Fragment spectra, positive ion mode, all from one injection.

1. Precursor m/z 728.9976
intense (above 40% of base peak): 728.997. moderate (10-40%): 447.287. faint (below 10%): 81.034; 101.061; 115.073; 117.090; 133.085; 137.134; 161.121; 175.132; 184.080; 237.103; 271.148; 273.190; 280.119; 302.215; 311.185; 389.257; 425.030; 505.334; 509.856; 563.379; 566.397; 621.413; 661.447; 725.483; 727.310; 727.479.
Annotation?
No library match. Formula: undetermined. Small ions: 101.061 C5H9O2+, 81.034 C5H5O+. Observed at 8.1 min.

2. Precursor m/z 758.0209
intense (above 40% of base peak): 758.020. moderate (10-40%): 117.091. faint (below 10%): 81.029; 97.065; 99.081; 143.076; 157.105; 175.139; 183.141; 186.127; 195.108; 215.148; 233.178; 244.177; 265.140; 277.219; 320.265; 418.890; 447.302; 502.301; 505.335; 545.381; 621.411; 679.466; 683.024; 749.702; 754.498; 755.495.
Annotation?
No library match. Formula: undetermined. Small ions: 99.081 C6H11O+. Observed at 8.2 min.

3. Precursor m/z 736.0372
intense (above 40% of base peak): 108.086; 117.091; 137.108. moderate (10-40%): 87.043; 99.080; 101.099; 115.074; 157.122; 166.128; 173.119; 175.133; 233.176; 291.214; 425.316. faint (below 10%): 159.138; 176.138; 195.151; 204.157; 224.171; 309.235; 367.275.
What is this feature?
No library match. Formula: undetermined. Small ions: 173.119 C9H17O3+, 137.108 C8H13N2+, 117.091 C6H13O2+. Observed at 8.3 min.

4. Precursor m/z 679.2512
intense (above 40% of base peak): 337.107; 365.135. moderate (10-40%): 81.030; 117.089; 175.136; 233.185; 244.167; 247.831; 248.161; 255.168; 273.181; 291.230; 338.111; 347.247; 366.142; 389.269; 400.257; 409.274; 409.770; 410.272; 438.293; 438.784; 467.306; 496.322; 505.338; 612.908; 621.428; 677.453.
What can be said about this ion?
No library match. Formula: undetermined. Observed at 8.4 min.

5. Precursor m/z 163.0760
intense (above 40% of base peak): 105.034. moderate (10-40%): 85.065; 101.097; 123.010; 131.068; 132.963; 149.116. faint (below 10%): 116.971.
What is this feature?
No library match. Formula candidates: C10H11O2+ (40% of fragment height). Small ions: 85.065 C5H9O+. Observed at 8.6 min.

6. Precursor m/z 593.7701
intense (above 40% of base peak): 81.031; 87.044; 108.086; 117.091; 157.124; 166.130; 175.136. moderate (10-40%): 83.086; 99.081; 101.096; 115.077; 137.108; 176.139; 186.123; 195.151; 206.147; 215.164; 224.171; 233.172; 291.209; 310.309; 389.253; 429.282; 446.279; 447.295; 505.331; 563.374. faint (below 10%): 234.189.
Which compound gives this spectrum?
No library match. Formula: undetermined. Small ions: 137.108 C8H13N2+, 101.096 C6H13O+, 99.081 C6H11O+, 87.044 C4H7O2+, 83.086 C6H11+. Observed at 9.4 min.

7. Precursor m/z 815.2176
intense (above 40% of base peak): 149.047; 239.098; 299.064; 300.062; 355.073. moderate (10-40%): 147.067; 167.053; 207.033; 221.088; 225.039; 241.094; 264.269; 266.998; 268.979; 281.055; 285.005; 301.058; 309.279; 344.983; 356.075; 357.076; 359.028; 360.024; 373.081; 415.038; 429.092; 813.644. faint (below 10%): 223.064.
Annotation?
Likely siloxane background ion. Confidence 0.95. Observed at 9.4 min.

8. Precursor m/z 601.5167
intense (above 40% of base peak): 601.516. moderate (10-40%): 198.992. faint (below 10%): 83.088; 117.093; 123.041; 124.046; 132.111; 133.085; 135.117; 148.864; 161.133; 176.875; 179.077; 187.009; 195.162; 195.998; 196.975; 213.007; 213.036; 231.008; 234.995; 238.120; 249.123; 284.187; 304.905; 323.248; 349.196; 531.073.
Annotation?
Tentative composition C37H70NaO4+. Another ion of the same compound would help confirm this. Observed at 9.9 min.

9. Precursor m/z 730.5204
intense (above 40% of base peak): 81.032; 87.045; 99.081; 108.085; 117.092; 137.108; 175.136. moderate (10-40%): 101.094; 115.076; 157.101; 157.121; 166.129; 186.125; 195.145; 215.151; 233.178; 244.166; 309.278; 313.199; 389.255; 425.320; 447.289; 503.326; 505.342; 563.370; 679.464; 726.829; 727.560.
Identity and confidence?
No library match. Formula: undetermined. Small ions: 157.101 C12H13+, 137.108 C8H13N2+, 115.076 C6H11O2+, 99.081 C6H11O+, 87.045 C4H7O2+. Observed at 9.9 min.

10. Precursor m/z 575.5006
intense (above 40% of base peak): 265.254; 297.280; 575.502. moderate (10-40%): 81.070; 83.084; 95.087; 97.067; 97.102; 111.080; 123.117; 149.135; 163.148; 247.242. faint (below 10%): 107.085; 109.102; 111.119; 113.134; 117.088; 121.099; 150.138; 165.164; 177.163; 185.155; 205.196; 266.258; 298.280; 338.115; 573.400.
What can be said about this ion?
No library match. Formula candidates: C32H67N2O6+ (58% of fragment height). Small ions: 165.164 C12H21+, 163.148 C12H19+, 123.117 C9H15+, 109.102 C8H13+, 97.102 C7H13+, 81.070 C6H9+. Observed at 9.9 min.

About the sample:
Organism: Homo sapiens
Acquired on: maXis
Material: stool
Recent antibiotic use: <1 month
Extract: ethanol extraction
Dataset: CMI - UVA Fecal Metabolomics 10.11.2018
